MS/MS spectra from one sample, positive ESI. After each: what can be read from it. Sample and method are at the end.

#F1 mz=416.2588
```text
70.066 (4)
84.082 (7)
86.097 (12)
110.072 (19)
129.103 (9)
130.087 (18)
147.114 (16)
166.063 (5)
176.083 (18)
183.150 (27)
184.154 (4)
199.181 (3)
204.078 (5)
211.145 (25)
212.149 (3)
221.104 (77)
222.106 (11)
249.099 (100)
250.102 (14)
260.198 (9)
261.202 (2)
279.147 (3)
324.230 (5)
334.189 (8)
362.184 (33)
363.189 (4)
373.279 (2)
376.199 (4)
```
Small ions: 86.097 C5H12N+, 84.082 C5H10N+. RT = 235 s

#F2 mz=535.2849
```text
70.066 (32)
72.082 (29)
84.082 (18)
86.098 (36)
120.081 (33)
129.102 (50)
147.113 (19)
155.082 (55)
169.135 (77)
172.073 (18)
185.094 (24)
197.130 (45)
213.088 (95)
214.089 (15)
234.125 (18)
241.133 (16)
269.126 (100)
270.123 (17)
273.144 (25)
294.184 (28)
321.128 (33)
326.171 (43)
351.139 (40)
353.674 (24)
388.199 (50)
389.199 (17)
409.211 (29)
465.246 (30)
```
Small ions: 169.135 C9H17N2O+, 147.113 C6H15N2O2+, 120.081 C8H10N+, 86.098 C5H12N+, 72.082 C4H10N+, 70.066 C4H8N+. Possible markers: 120.081 (phenylalanine immonium), 86.098 (leucine or isoleucine immonium), 70.066 (proline immonium). Ranked ion formulas (unconfirmed): C28H43N2O6S+ (91% of fragment height). RT = 238 s

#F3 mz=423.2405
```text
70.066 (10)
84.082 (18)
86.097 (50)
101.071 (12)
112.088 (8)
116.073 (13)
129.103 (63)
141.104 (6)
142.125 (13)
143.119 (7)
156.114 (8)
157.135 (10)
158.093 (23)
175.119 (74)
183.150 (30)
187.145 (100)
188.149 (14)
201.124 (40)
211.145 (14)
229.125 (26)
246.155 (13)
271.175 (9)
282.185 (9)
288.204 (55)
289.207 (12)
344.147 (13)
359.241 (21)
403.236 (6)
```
Small ions: 157.135 C8H17N2O+, 143.119 C7H15N2O+, 141.104 C7H13N2O+, 101.071 C4H9N2O+, 86.097 C5H12N+, 84.082 C5H10N+, 70.066 C4H8N+. Possible markers: 86.097 (leucine or isoleucine immonium), 84.082 (lysine or pipecolate immonium). RT = 238 s

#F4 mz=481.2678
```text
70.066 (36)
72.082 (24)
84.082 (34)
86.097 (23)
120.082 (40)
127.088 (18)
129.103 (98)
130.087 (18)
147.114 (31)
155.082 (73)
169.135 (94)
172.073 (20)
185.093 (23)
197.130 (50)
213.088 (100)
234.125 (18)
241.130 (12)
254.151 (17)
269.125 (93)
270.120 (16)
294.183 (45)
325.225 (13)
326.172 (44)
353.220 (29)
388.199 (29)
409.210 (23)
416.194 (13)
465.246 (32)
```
Small ions: 127.088 C6H11N2O+, 120.082 C8H10N+, 86.097 C5H12N+, 84.082 C5H10N+, 72.082 C4H10N+, 70.066 C4H8N+. Possible markers: 120.082 (phenylalanine immonium), 86.097 (leucine or isoleucine immonium), 84.082 (lysine or pipecolate immonium). RT = 241 s

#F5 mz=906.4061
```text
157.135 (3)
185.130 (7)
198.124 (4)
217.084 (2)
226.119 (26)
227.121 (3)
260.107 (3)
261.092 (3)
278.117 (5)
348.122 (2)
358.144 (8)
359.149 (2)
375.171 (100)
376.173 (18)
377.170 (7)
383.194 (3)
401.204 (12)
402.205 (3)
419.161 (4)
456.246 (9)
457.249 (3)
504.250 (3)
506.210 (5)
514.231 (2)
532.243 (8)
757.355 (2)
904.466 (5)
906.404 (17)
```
[M+H]+ of C37H63N9O13S2; a weak lead is CSCCC(NC(=O)C(CCC(N)=O)NC(=O)C1CCCN1C(=O)C(CCSC)NC(=O)C(CC(=O)O)NC(=O)C(NC(=O)C(CC(C)C)NC(=O)C(C)N)C(C)O)C(=O)O or something close to it. RT = 241 s.
Peak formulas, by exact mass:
906.404 C37H64N9O13S2+ (precursor)
185.130 C9H17N2O2+
Ranked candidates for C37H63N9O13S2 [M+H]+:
CSCCC(NC(=O)C(CCC(N)=O)NC(=O)C1CCCN1C(=O)C(CCSC)NC(=O)C(CC(=O)O)NC(=O)C(NC(=O)C(CC(C)C)NC(=O)C(C)N)C(C)O)C(=O)O: 40%
CSCCC(NC(=O)C(CCC(N)=O)NC(=O)C1CCCN1C(=O)C(CCSC)NC(=O)C(CC(=O)O)NC(=O)C(NC(=O)C(C)NC(=O)C(N)CC(C)C)C(C)O)C(=O)O (in silico): 3%
none of these: 57%

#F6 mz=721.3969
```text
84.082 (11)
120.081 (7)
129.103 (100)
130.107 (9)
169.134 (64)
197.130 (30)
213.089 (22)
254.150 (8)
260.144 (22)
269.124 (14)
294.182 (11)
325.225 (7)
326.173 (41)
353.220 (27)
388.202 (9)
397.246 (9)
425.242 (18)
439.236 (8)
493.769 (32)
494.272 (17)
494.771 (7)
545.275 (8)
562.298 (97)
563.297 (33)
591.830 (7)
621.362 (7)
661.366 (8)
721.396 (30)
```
Small ions: 120.081 C8H10N+. RT = 242 s

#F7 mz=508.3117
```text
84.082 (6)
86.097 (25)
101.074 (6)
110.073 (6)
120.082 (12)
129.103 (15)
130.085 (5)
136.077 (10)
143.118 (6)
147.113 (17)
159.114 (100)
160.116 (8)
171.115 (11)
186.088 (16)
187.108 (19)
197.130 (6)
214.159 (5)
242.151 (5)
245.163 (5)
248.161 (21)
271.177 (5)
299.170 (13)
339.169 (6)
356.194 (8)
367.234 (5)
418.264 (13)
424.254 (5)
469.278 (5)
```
Small ions: 147.113 C6H15N2O2+, 136.077 C8H10NO+, 120.082 C8H10N+, 86.097 C5H12N+. Possible markers: 86.097 (leucine or isoleucine immonium). RT = 243 s

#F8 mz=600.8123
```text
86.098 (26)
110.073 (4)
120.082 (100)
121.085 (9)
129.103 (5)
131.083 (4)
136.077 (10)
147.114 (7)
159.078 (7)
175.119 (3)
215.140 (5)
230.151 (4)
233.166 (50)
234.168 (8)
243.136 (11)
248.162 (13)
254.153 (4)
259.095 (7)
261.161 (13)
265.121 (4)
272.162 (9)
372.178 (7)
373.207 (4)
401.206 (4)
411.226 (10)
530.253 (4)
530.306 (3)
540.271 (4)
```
Small ions: 120.082 C8H10N+, 86.098 C5H12N+. Possible markers: 120.082 (phenylalanine immonium), 86.098 (leucine or isoleucine immonium). RT = 246 s

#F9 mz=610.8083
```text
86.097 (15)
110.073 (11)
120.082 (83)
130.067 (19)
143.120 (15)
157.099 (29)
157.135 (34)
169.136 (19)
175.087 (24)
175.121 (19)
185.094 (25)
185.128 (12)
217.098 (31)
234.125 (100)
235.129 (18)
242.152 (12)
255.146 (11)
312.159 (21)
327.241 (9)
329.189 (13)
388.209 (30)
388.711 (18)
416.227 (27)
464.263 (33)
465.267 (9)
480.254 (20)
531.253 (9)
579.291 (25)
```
Small ions: 157.135 C8H17N2O+, 130.067 C9H8N+, 120.082 C8H10N+, 86.097 C5H12N+. Possible markers: 130.067 (indole methylene), 120.082 (phenylalanine immonium), 86.097 (leucine or isoleucine immonium). RT = 246 s

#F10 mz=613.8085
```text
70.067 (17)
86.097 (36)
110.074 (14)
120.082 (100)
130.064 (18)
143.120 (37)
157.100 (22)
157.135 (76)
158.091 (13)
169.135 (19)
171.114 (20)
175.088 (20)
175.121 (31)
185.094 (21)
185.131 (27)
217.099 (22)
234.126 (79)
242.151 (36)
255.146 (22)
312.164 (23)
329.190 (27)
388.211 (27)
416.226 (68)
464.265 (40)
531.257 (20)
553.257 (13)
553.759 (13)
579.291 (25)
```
Small ions: 169.135 C9H17N2O+, 157.135 C8H17N2O+, 143.120 C7H15N2O+, 120.082 C8H10N+, 86.097 C5H12N+. Possible markers: 120.082 (phenylalanine immonium), 86.097 (leucine or isoleucine immonium). RT = 246 s

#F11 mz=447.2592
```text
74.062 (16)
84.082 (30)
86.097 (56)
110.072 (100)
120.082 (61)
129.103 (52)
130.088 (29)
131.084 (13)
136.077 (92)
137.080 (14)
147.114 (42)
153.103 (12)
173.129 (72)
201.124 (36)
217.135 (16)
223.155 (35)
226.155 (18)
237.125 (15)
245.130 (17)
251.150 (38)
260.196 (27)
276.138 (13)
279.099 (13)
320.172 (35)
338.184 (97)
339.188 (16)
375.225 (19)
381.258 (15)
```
Ion formula probably C23H35N4O5+. Another ion of the same compound would help confirm this. RT = 255 s.
Peak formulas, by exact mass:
338.184 C17H26N2O5+•
279.099 C13H15N2O5+
276.138 C16H20O4+•
251.150 C12H19N4O2+
245.130 C14H17N2O2+
237.125 C12H17N2O3+
226.155 C11H20N3O2+
223.155 C10H23O5+
217.135 C13H17N2O+
201.124 C9H17N2O3+
173.129 C8H17N2O2+
153.103 C8H13N2O+
147.114 C6H15N2O2+
136.077 C8H10NO+
130.088 C6H12NO2+
129.103 C6H13N2O+
120.082 C8H10N+
110.072 C5H8N3+
86.097 C5H12N+
84.082 C5H10N+

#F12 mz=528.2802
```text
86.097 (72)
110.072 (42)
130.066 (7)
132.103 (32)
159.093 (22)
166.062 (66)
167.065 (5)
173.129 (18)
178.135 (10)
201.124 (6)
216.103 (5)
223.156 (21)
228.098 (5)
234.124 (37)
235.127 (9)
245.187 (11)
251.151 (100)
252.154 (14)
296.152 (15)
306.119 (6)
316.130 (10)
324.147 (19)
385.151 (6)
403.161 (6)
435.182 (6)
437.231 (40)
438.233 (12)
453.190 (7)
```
Small ions: 132.103 C6H14NO2+, 130.066 C9H8N+, 86.097 C5H12N+. Possible markers: 86.097 (leucine or isoleucine immonium). RT = 256 s

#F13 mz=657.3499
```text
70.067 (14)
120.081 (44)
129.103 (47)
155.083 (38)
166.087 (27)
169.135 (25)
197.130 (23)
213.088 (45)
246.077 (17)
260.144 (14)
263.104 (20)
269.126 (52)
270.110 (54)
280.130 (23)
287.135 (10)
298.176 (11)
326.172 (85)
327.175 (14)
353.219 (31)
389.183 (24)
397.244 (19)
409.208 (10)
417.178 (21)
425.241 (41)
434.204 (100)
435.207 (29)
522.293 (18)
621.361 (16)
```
Small ions: 120.081 C8H10N+, 70.067 C4H8N+. Possible markers: 120.081 (phenylalanine immonium). RT = 261 s

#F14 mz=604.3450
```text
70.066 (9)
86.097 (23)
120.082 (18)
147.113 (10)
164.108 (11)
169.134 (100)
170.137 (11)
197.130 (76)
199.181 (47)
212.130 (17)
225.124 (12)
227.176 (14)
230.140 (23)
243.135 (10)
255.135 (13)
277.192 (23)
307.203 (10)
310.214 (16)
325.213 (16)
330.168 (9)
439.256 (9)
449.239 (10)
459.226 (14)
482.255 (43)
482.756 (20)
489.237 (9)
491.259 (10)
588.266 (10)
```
Small ions: 147.113 C6H15N2O2+, 120.082 C8H10N+, 86.097 C5H12N+, 70.066 C4H8N+. Possible markers: 120.082 (phenylalanine immonium), 86.097 (leucine or isoleucine immonium). RT = 266 s

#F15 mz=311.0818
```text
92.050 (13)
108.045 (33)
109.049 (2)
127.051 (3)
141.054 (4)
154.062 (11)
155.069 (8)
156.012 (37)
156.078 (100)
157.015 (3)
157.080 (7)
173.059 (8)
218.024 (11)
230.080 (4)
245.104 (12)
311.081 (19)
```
Likely Sulfadimethoxine, COc1cc(NS(=O)(=O)c2ccc(N)cc2)nc(OC)n1 (C12H14N4O4S, [M+H]+). Class: Benzene and substituted derivatives. RT = 266 s.
Peak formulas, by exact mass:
311.081 C12H15N4O4S+ (precursor)
245.104 C12H13N4O2+ loss of H2O2S
218.024 C6H8N3O4S+ (*S(=O)(=O)Nc1cc(OC)nc(OC)n1)
156.078 C6H10N3O2+ (*Nc1cc(OC)nc(OC)n1)
156.012 C6H6NO2S+ (*S(=O)(=O)c1ccc(N)cc1)
154.062 C6H8N3O2+ (*Nc1cc(OC)nc(OC)n1)
108.045 C6H6NO+
92.050 C6H6N+ (*c1ccc(N)cc1)
Ranked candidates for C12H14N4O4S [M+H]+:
Sulfadimethoxine, COc1cc(NS(=O)(=O)c2ccc(N)cc2)nc(OC)n1: 79%
sulphamoprine, COc1cc(OC)nc(NS(=O)(=O)c2ccc(N)cc2)n1: 9%
Sulfadoxine, COc1ncnc(NS(=O)(=O)c2ccc(N)cc2)c1OC: 5%
none of these: 7%

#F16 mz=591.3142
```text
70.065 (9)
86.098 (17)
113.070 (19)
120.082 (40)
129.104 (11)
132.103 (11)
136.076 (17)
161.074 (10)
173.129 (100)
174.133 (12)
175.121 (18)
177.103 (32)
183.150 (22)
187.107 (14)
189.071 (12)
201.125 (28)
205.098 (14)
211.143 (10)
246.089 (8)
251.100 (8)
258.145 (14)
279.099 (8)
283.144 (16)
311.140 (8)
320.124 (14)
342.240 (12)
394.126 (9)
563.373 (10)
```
Small ions: 132.103 C6H14NO2+, 120.082 C8H10N+, 86.098 C5H12N+, 70.065 C4H8N+. Possible markers: 120.082 (phenylalanine immonium), 86.098 (leucine or isoleucine immonium). RT = 268 s

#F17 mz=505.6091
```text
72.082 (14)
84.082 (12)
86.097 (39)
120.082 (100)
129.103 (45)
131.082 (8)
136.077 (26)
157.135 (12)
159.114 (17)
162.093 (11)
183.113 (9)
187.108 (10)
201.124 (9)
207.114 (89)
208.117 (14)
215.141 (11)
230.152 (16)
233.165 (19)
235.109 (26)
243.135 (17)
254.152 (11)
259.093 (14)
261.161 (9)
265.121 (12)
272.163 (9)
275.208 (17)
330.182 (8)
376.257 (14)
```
Small ions: 136.077 C8H10NO+, 129.103 C6H13N2O+, 120.082 C8H10N+, 86.097 C5H12N+, 84.082 C5H10N+, 72.082 C4H10N+. Possible markers: 136.077 (tyrosine immonium), 120.082 (phenylalanine immonium), 86.097 (leucine or isoleucine immonium). RT = 272 s

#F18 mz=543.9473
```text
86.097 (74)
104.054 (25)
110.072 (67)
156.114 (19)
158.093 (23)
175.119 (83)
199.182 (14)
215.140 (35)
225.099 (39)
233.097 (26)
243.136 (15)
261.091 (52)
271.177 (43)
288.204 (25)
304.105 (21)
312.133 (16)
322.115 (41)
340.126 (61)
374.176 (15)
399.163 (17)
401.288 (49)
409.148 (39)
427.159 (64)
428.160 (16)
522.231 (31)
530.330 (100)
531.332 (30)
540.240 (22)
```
Small ions: 86.097 C5H12N+. Possible markers: 86.097 (leucine or isoleucine immonium). RT = 275 s

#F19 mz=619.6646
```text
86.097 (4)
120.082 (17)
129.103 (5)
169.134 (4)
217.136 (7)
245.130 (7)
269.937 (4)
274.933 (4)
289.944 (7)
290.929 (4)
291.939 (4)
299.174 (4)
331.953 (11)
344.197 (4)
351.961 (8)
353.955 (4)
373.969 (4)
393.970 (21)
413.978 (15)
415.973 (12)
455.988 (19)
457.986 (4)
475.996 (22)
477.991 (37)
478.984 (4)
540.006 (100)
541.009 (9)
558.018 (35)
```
Likely inorganic or metal-containing ion. RT = 277 s

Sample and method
Source: Homo sapiens
Mass spectrometer: maXis
Study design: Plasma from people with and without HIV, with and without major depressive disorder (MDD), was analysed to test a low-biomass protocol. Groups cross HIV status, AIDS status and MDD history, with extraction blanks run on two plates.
Sample: material: blood plasma; clinical group: HIV-, Never MDD
Dataset: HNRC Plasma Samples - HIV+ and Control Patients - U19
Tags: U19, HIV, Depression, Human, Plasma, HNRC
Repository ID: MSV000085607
